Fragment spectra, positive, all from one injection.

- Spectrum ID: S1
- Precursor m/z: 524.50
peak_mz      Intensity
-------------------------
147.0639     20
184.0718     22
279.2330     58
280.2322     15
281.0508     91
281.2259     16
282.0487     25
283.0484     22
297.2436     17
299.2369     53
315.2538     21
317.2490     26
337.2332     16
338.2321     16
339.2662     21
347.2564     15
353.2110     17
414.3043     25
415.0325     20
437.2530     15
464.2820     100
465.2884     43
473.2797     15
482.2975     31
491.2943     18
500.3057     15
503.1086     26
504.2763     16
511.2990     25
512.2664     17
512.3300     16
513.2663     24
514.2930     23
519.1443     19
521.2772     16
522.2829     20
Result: Reads as siloxane background ion. A better scan would help confirm this. Confidence 0.93. tR 12.9 min.

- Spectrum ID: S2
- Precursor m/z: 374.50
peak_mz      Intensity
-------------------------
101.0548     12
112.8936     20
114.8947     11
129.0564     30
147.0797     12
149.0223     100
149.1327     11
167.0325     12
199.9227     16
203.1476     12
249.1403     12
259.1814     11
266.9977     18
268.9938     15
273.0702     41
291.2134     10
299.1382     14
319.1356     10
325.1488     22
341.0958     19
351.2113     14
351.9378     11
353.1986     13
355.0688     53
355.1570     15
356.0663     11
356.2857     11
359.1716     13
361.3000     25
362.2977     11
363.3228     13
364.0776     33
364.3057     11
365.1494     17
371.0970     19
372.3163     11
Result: Reads as siloxane background ion. A better scan would help confirm this. Confidence 0.93. tR 12.9 min.

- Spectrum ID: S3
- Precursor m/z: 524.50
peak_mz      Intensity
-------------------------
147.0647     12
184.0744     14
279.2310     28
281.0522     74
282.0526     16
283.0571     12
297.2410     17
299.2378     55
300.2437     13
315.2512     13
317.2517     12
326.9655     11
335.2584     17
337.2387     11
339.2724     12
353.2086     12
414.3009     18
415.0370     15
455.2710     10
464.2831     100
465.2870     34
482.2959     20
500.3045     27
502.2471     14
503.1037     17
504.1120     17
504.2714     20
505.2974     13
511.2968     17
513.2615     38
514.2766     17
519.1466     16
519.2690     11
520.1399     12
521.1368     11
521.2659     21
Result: Reads as siloxane background ion. A better scan would help confirm this. Confidence 0.93. tR 12.9 min.

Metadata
Species: Homo sapiens
Acquired on: TripleTOF 5600+
Material: serum
Method: SWATH positive mode
Clinical group: NASH without carcinoma
Project: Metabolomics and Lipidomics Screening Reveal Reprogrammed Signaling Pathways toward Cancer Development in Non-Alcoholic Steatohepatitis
